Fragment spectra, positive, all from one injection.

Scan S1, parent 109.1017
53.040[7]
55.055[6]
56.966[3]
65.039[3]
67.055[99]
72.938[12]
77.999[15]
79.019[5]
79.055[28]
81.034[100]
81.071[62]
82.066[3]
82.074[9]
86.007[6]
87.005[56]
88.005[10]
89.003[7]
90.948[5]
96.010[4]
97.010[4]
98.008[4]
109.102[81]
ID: Ion formula C8H13+; adduct and structure open. May be an in-source fragment. It comes off at 684 s.

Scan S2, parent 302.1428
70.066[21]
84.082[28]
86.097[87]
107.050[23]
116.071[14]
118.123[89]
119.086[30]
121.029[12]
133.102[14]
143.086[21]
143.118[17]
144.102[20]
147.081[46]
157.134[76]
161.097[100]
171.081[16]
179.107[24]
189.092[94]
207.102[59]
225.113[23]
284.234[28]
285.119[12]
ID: Ranked ion formulas (unconfirmed): C14H24NO4S+ 0.90. Under C14H24NO4S+: main product ions: 225.113 C12H17O4+, 207.102 C12H15O3+, 189.092 C12H13O2+, 179.107 C11H15O2+, 171.081 C12H11O+, 161.097 C11H13O+, 147.081 C10H11O+, 144.102 C7H14NO2+, 143.086 C11H11+, 133.102 C10H13+, 121.029 C7H5O2+, 119.086 C9H11+, 118.123 C6H16NO+, 116.071 C5H10NO2+, 107.050 C7H7O+, 86.097 C5H12N+, 84.082 C5H10N+, 70.066 C4H8N+. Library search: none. It comes off at 681 s.

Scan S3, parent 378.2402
70.030[5] [C3H4NO+]
70.066[28] [C4H8N+]
72.082[54] [C4H10N+]
84.082[13] [C5H10N+]
86.097[89] [C5H12N+]
110.072[8] [C5H8N3+]
116.071[21] [C5H10NO2+]
120.081[19] [C8H10N+]
129.103[5] [C6H13N2O+]
130.087[4] [C6H12NO2+]
147.113[4]
166.087[11] [C9H12NO2+]
171.077[8] [C7H11N2O3+]
183.150[5] [C10H19N2O+]
185.166[100] [C10H21N2O+]
213.161[20] [C11H21N2O2+]
235.108[4] [C12H15N2O3+]
243.088[7]
244.092[16]
279.171[11] [C15H23N2O3+ (loss of C5H9NO)]
323.198[4] [C17H27N2O4+ (loss of C3H5N)]
324.200[14]
ID: [M+H]+ of C20H31N3O4; a weak lead is Leu-Val-Phe, CC(C)CC(N)C(=O)NC(C(=O)NC(Cc1ccccc1)C(=O)O)C(C)C or something close to it. Likely class: Polypeptides. (p = 0.52). It comes off at 698 s.
Ranked candidates for C20H31N3O4 [M+H]+: Leu-Val-Phe, CC(C)CC(N)C(=O)NC(C(=O)NC(Cc1ccccc1)C(=O)O)C(C)C (0.09) | Ile-Val-Phe, CCC(C)C(N)C(=O)NC(C(=O)NC(Cc1ccccc1)C(=O)O)C(C)C (0.09) | Val-Ile-Phe, CCC(C)C(NC(=O)C(N)C(C)C)C(=O)NC(Cc1ccccc1)C(=O)O (0.03) | not listed (0.79)

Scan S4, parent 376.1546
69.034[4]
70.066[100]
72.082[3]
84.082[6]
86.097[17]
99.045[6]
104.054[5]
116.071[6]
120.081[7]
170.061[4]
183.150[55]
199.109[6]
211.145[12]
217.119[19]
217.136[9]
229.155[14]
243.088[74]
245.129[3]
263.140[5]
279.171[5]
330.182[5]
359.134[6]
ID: By mass alone: 120.081 C8H10N+, 116.071 C5H10NO2+, 99.045 C5H7O2+, 86.097 C5H12N+, 84.082 C5H10N+, 70.066 C4H8N+. Often a marker: 86.097 (leucine or isoleucine immonium), 70.066 (proline immonium); isomers are possible. Ranked ion formulas (unconfirmed): C15H26N3O6S+ 0.42. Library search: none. It comes off at 682 s.

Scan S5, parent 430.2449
70.066[9] [C4H8N+]
72.082[21] [C4H10N+]
73.085[2]
74.061[5] [C3H8NO+]
81.071[5] [C6H9+]
84.082[8] [C5H10N+]
86.097[6] [C5H12N+]
99.045[2]
102.092[5] [C5H12NO+]
110.072[2]
115.040[7] [C5H7O3+]
116.071[6] [C5H10NO2+]
120.045[3]
123.117[26] [C9H15+]
159.066[14] [C7H11O4+]
176.092[5] [C7H14NO4+]
197.093[6]
198.096[2]
215.103[3]
216.124[100] [C10H18NO4+]
242.139[5] [C12H20NO4+]
430.247[5] [C21H36NO8+ precursor]
ID: Ion formula probably C21H36NO8+. (p = 0.58). It comes off at 685 s.
Ranked candidates for C21H35NO8 [M+H]+: CC1(C)CC(OC(=O)CCCC(=O)O)CC(C)(C)N1CCOC(=O)CCCC(=O)O (in silico) (0.14) | not listed (0.86)

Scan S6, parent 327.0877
70.066[2]
89.060[3]
164.094[12]
182.050[70]
208.029[100] [C7H6N5OS+]
327.088[4] [C11H15N6O4S+ precursor]
ID: [M+H]+ of C11H14N6O4S; best candidate, uncertain: CSc1nc(NC(=O)NC(C(=O)O)C(C)O)c2[nH]cnc2n1. (p = 0.56). It comes off at 695 s.
Ranked candidates for C11H14N6O4S [M+H]+: CSc1nc(NC(=O)NC(C(=O)O)C(C)O)c2[nH]cnc2n1 (0.56) | not listed (0.44)

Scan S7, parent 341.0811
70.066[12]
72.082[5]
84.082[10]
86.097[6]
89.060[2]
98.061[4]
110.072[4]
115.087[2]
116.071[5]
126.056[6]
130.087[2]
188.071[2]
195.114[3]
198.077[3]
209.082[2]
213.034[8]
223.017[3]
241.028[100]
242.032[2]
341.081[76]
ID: Ranked ion formulas (unconfirmed): C14H17N2O6S+ 0.56. The first would be C14H16N2O6S as [M+H]+. Under C14H17N2O6S+: assigned ions: 241.028 C9H9N2O4S+, 213.034 C8H9N2O3S+, 126.056 C6H8NO2+, 116.071 C5H10NO2+, 98.061 C5H8NO+, 86.097 C5H12N+, 84.082 C5H10N+, 72.082 C4H10N+, 70.066 C4H8N+. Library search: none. It comes off at 694 s.

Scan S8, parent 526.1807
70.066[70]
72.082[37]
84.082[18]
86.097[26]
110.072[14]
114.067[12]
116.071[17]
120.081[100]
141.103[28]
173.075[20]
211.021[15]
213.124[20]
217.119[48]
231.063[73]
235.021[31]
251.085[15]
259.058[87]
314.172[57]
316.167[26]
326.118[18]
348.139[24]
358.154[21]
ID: By mass alone: 141.103 C7H13N2O+, 120.081 C8H10N+, 116.071 C5H10NO2+, 114.067 C4H8N3O+, 110.072 C5H8N3+, 86.097 C5H12N+, 84.082 C5H10N+, 72.082 C4H10N+, 70.066 C4H8N+. Often a marker: 120.081 (phenylalanine immonium), 86.097 (leucine or isoleucine immonium), 84.082 (lysine or pipecolate immonium); isomers are possible. Ranked ion formulas (unconfirmed): C19H33N3O12P+ 0.09. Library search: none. It comes off at 682 s.

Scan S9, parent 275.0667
70.066[13]
72.082[7]
84.082[17]
86.097[7]
93.071[6]
95.086[8]
110.072[7]
116.071[7]
121.102[10]
184.064[19] [C11H8N2O+•]
199.051[12] [C11H7N2O2+ (loss of C2H4O3)]
212.059[18] [C12H8N2O2+•]
213.067[8] [C12H9N2O2+ (loss of CH2O3)]
220.170[9]
228.103[18]
229.106[29]
229.134[13]
238.181[13]
239.046[14] [C13H7N2O3+ (loss of 2 H2O)]
239.185[8]
257.057[100] [C13H9N2O4+ (loss of H2O)]
275.067[87] [C13H11N2O5+ precursor]
ID: Likely formula C13H10N2O5 ([M+H]+, ion C13H11N2O5+). (p = 0.77). It comes off at 693 s.

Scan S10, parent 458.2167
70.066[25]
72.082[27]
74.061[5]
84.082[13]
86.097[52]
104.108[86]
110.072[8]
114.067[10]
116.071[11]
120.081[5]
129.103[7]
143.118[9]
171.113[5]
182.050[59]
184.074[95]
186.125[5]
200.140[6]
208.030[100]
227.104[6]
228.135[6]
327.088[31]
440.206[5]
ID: By mass alone: 143.118 C7H15N2O+, 129.103 C6H13N2O+, 120.081 C8H10N+, 116.071 C5H10NO2+, 114.067 C4H8N3O+, 110.072 C5H8N3+, 104.108 C5H14NO+, 86.097 C5H12N+, 84.082 C5H10N+, 72.082 C4H10N+, 70.066 C4H8N+. Often a marker: 104.108 (choline), 70.066 (proline immonium); isomers are possible. No formula scored well. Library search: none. It comes off at 678 s.

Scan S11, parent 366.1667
70.066[13] [C4H8N+]
72.082[9] [C4H10N+]
84.082[8] [C5H10N+]
86.097[10] [C5H12N+]
110.072[3]
116.071[3]
120.045[100] [C7H6NO+]
120.082[2]
129.103[3]
134.028[6]
184.098[5] [C9H14NO3+]
229.119[5] [C10H17N2O4+]
ID: Ion formula probably C17H24N3O6+. (p = 0.51). It comes off at 696 s.

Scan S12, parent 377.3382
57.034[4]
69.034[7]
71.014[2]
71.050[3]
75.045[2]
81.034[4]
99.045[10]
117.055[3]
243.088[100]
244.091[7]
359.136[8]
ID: By mass alone: 99.045 C5H7O2+, 69.034 C4H5O+. No formula scored well. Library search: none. It comes off at 686 s.

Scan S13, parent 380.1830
70.030[4]
70.066[13] [C4H8N+]
72.082[19] [C4H10N+]
84.045[3]
84.082[12] [C5H10N+]
86.097[21] [C5H12N+]
87.056[3]
101.072[10] [C4H9N2O+]
110.072[6] [C5H8N3+]
116.071[8] [C5H10NO2+]
118.087[6] [C5H12NO2+]
120.081[81] [C8H10N+]
129.103[3]
130.066[7] [C9H8N+]
130.087[3]
136.076[3]
187.145[40] [C9H19N2O2+]
189.103[7] [C11H13N2O+]
217.098[3]
218.082[13] [C12H12NO3+]
235.108[100] [C12H15N2O3+]
263.103[3]
ID: [M+H]+ of C18H25N3O6; a weak lead is Asp-Phe-Val, CC(C)C(NC(=O)C(Cc1ccccc1)NC(=O)C(N)CC(=O)O)C(=O)O or something close to it. (p = 0.52). It comes off at 698 s.
Ranked candidates for C18H25N3O6 [M+H]+: Asp-Phe-Val, CC(C)C(NC(=O)C(Cc1ccccc1)NC(=O)C(N)CC(=O)O)C(=O)O (0.41) | Phe-Asp-Val, CC(C)C(NC(=O)C(CC(=O)O)NC(=O)C(N)Cc1ccccc1)C(=O)O (0.05) | not listed (0.54)

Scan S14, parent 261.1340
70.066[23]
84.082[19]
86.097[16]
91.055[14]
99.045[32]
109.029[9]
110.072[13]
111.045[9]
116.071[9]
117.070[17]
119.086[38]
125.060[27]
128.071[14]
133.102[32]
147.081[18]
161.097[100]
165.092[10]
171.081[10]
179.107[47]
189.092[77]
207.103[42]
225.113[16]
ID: Precursor loses 2 H2O to 225.113, 3 H2O to 207.103. By mass alone: 128.071 C6H10NO2+, 125.060 C7H9O2+, 116.071 C5H10NO2+, 111.045 C6H7O2+, 110.072 C5H8N3+, 99.045 C5H7O2+, 86.097 C5H12N+, 84.082 C5H10N+, 70.066 C4H8N+. Often a marker: 86.097 (leucine or isoleucine immonium), 84.082 (lysine or pipecolate immonium), 70.066 (proline immonium); isomers are possible. No formula scored well. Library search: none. It comes off at 678 s.

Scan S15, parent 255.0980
69.071[32] [C5H9+]
81.071[20] [C6H9+]
84.082[13] [C5H10N+]
95.086[13] [C7H11+]
99.045[21] [C5H7O2+]
107.086[13] [C8H11+]
115.040[13] [C5H7O3+]
121.102[11] [C9H13+]
135.081[14] [C9H11O+]
139.112[16] [C9H15O+]
145.102[16]
159.117[20]
173.133[12]
175.112[28]
181.099[15] [C9H13N2O2+ (loss of C2H2O3)]
183.118[16]
193.123[14]
201.128[22]
209.093[62] [C10H13N2O3+ (loss of CH2O2)]
219.139[59]
237.149[37]
255.098[100] [C11H15N2O5+ precursor]
ID: Ion formula probably C11H15N2O5+. (p = 0.63). It comes off at 696 s.

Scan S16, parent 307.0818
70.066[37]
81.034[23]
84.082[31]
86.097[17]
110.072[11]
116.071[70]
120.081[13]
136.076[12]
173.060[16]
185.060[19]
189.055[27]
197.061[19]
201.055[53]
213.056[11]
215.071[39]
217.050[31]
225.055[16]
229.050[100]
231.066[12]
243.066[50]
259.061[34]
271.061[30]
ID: Precursor loses 2 H2O to 271.061, CH2O2 + H2O to 243.066. By mass alone: 136.076 C8H10NO+, 120.081 C8H10N+, 116.071 C5H10NO2+, 110.072 C5H8N3+, 86.097 C5H12N+, 84.082 C5H10N+, 81.034 C5H5O+, 70.066 C4H8N+. Often a marker: 86.097 (leucine or isoleucine immonium), 84.082 (lysine or pipecolate immonium), 70.066 (proline immonium); isomers are possible. No formula scored well. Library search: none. It comes off at 689 s.

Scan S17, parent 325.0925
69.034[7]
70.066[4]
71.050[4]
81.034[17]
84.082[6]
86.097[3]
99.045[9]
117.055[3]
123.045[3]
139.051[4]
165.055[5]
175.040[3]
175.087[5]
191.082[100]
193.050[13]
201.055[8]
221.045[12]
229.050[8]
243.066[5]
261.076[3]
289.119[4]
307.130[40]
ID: Precursor loses C5H8O4 to 193.050. By mass alone: 99.045 C5H7O2+, 84.082 C5H10N+, 81.034 C5H5O+, 69.034 C4H5O+. No formula scored well. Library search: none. It comes off at 690 s.

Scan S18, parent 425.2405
70.066[42] [C4H8N+]
72.082[24] [C4H10N+]
84.082[12] [C5H10N+]
86.097[15] [C5H12N+]
110.072[7] [C5H8N3+]
116.071[31] [C5H10NO2+]
120.081[8] [C8H10N+]
129.012[6]
129.103[4]
130.087[5] [C6H12NO2+]
137.035[28] [C6H5N2O2+]
148.113[29] [C10H14N+]
166.087[6] [C9H12NO2+]
197.027[4]
211.145[7] [C11H19N2O2+]
213.124[100] [C10H17N2O3+]
237.124[8]
255.135[29] [C12H19N2O4+]
291.045[60]
292.047[4]
309.055[30]
425.240[4] [C20H33N4O6+ precursor]
ID: Ion formula probably C20H33N4O6+. (p = 0.78). It comes off at 677 s.

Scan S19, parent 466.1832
70.066[25] [C4H8N+]
72.082[11] [C4H10N+]
81.034[25] [C5H5O+]
84.082[16] [C5H10N+]
86.097[33] [C5H12N+]
110.072[15] [C5H8N3+]
116.071[16] [C5H10NO2+]
120.081[13] [C8H10N+]
130.050[13] [C5H8NO3+]
143.118[16] [C7H15N2O+]
156.077[10] [C6H10N3O2+]
164.071[15] [C9H10NO2+]
171.113[9] [C8H15N2O2+]
188.071[56] [C11H10NO2+]
201.124[9] [C9H17N2O3+]
205.098[16] [C11H13N2O2+]
208.061[100] [C10H10NO4+]
225.103[9] [C14H13N2O+]
226.071[12] [C10H12NO5+]
305.129[9] [C19H17N2O2+]
317.115[9] [C16H17N2O5+]
346.123[34]
ID: Likely formula C21H27N3O9 ([M+H]+, ion C21H28N3O9+). (p = 0.83). It comes off at 690 s.

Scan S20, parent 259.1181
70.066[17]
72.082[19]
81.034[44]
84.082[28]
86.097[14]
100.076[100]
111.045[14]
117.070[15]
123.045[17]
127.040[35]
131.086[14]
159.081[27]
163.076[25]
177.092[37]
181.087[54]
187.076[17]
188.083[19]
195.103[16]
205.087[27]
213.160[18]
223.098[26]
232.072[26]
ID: Precursor loses 2 H2O to 223.098, 3 H2O to 205.087, CH2O2 + H2O to 195.103. By mass alone: 127.040 C6H7O3+, 123.045 C7H7O2+, 111.045 C6H7O2+, 100.076 C5H10NO+, 86.097 C5H12N+, 84.082 C5H10N+, 81.034 C5H5O+, 72.082 C4H10N+, 70.066 C4H8N+. Often a marker: 84.082 (lysine or pipecolate immonium), 70.066 (proline immonium); isomers are possible. No formula scored well. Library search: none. It comes off at 689 s.

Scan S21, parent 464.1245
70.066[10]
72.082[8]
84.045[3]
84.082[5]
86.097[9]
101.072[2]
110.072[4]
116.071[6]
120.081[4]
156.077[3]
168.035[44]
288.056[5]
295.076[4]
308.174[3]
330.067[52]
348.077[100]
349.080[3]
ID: By mass alone: 116.071 C5H10NO2+, 86.097 C5H12N+, 84.082 C5H10N+, 72.082 C4H10N+, 70.066 C4H8N+. No formula scored well. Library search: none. It comes off at 676 s.

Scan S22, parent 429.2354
70.066[20] [C4H8N+]
72.082[100] [C4H10N+]
74.061[19] [C3H8NO+]
84.082[9] [C5H10N+]
86.097[11] [C5H12N+]
116.071[20] [C5H10NO2+]
120.045[7] [C7H6NO+]
123.117[10] [C9H15+]
173.129[6] [C8H17N2O2+]
197.093[40] [C9H13N2O3+]
215.103[35] [C9H15N2O4+]
215.136[5]
216.124[43] [C10H18NO4+]
251.140[5] [C13H19N2O3+]
268.166[19] [C13H22N3O3+]
286.179[4]
296.162[13] [C14H22N3O4+]
340.228[4]
357.255[6]
375.265[8]
393.277[9]
411.287[16]
ID: Likely formula C19H32N4O7 ([M+H]+, ion C19H33N4O7+). (p = 0.89). It comes off at 685 s.
Ranked candidates for C19H32N4O7 [M+H]+: CC(=O)NC(C)C(=O)NC(C(=O)NC(C(=O)N1CCCC1C(=O)O)C(C)C)C(C)O (in silico) (0.13) | not listed (0.87)

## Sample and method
Source given for the study: C57BL/6
Mass spectrometer: Q-Exactive
Study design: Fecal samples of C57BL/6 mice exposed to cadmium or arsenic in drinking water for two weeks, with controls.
Method: nanoLC Q-Exactive positive DDA
Dataset: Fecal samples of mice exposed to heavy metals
